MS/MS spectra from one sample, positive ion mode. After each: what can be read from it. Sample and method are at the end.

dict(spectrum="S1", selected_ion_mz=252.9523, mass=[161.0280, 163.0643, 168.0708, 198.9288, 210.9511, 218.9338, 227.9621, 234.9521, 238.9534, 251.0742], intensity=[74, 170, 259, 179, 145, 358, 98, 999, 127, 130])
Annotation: Reads as inorganic or metal-containing ion. This scan alone may not settle the call. Retention 4.5 min.

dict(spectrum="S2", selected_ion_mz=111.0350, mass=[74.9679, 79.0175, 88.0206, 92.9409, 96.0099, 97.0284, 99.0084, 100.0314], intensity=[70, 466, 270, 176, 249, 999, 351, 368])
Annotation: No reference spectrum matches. No confident formula. Low-mass fragments fit 96.0099 C4H2NO2+. Retention 4.5 min.

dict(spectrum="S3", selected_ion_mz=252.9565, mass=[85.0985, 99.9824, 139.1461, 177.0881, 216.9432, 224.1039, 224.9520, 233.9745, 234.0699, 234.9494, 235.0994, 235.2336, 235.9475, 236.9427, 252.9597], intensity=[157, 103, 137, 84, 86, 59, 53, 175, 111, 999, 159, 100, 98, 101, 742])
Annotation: Reads as inorganic or metal-containing ion. This scan alone may not settle the call. Retention 4.0 min.

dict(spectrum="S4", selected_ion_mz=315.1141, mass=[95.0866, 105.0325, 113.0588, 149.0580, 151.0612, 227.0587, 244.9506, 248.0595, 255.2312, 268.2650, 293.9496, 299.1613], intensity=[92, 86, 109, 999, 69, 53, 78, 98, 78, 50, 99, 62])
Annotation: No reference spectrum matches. Tentative formulas, best first: C20H15N2O2+, score 0.15. Low-mass fragments fit 95.0866 C7H11+. Retention 5.4 min.

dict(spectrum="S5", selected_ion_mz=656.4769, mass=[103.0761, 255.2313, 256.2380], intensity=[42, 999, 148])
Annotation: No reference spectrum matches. Tentative formulas, best first: C36H66NO9+, score 0.10. Retention 7.3 min.

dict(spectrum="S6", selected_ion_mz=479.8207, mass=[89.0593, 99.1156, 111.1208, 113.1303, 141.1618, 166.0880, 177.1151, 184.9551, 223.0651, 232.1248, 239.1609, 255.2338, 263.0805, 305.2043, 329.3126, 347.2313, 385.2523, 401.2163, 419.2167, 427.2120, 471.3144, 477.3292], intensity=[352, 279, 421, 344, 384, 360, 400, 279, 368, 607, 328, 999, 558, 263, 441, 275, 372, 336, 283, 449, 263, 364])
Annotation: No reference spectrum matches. No confident formula. Low-mass fragments fit 99.1156 C7H15+, 89.0593 C4H9O2+. Often a marker: 89.0593 (polyethylene glycol unit); isomers are possible. Retention 7.1 min.

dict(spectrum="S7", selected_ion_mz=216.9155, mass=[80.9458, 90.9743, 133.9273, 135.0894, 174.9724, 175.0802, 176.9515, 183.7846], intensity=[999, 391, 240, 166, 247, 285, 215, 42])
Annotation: Reads as inorganic or metal-containing ion. This scan alone may not settle the call. Retention 9.7 min.

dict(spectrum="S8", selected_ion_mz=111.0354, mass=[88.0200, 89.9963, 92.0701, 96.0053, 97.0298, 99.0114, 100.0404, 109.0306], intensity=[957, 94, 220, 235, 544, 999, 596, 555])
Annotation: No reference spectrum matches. No confident formula. Retention 2.8 min.

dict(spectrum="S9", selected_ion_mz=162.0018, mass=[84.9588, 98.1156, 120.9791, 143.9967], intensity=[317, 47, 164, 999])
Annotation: Reads as inorganic or metal-containing ion. This scan alone may not settle the call. Retention 5.7 min.

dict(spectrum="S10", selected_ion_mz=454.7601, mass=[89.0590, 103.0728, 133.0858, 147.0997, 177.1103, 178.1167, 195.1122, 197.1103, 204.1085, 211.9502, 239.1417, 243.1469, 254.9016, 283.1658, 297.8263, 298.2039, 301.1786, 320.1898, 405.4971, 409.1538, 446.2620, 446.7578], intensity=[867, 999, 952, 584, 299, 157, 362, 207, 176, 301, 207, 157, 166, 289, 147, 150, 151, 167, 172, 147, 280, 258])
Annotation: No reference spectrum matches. No confident formula. Low-mass fragments fit 89.0590 C4H9O2+. Often a marker: 89.0590 (polyethylene glycol unit); isomers are possible. Retention 3.5 min.

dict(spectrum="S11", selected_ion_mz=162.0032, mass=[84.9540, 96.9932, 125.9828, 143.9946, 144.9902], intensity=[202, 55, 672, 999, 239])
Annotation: Reads as inorganic or metal-containing ion. Retention 2.4 min.

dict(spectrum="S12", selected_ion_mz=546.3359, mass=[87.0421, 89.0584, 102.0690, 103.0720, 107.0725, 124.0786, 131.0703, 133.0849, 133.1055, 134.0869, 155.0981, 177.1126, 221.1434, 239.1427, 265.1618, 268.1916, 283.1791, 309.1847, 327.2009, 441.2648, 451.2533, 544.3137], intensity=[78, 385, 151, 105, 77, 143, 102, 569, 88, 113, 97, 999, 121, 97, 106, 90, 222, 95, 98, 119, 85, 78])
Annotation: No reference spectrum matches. No confident formula. Low-mass fragments fit 89.0584 C4H9O2+. Often a marker: 89.0584 (polyethylene glycol unit); isomers are possible. Retention 5.1 min.

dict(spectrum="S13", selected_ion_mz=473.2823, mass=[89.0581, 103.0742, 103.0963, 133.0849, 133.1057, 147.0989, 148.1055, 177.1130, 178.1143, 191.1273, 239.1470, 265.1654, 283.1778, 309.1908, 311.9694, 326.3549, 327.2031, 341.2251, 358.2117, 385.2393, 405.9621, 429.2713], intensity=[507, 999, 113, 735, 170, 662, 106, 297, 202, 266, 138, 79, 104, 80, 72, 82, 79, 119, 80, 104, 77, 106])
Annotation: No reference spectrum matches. No confident formula. Low-mass fragments fit 103.0963 C3H11N4+, 89.0581 C4H9O2+. Often a marker: 89.0581 (polyethylene glycol unit); isomers are possible. Retention 3.0 min.

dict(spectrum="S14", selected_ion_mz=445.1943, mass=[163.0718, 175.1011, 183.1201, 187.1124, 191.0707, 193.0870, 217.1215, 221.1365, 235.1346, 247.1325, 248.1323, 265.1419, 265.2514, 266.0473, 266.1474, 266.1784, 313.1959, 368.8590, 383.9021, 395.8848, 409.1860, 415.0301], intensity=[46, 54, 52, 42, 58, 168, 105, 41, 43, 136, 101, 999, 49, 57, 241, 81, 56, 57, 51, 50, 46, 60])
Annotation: Tentative composition C18H29N4O9+. The call may need more than this one scan. Retention 2.5 min.

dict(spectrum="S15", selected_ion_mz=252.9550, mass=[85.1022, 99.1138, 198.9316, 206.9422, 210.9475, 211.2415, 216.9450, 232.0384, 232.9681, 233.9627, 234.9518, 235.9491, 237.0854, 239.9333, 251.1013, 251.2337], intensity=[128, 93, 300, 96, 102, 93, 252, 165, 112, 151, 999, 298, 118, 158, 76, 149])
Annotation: Reads as inorganic or metal-containing ion. Retention 3.6 min.

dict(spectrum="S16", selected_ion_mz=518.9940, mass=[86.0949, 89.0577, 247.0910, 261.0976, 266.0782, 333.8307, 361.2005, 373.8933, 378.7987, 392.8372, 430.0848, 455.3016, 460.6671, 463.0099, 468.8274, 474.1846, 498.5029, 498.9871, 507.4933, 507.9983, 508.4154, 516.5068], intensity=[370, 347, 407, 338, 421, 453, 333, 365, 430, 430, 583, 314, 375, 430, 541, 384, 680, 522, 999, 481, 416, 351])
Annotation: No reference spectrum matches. No confident formula. Neutral losses: HF to 498.9871. Low-mass fragments fit 86.0949 C5H12N+. Often a marker: 86.0949 (leucine or isoleucine immonium); isomers are possible. Retention 2.8 min.

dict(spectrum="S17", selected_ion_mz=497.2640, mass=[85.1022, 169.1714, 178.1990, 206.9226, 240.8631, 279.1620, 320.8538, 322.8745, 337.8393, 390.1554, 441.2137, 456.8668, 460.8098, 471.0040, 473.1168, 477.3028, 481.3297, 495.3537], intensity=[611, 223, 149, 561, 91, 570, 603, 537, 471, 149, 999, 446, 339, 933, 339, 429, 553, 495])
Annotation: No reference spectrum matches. No confident formula. Low-mass fragments fit 169.1714 C10H21N2+, 85.1022 C6H13+. Retention 7.4 min.

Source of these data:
Organism: Homo sapiens
MS platform: maXis
Study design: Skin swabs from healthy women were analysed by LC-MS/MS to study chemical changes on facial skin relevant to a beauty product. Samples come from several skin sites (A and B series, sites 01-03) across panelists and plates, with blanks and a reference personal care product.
This injection: material: facial skin swab; extract: ethanol-water 1:1; clinical group: healthy; method: C18 reverse phase, ESI positive, maXis
Study: Shiseido skin samples
Tags: skin, beauty products
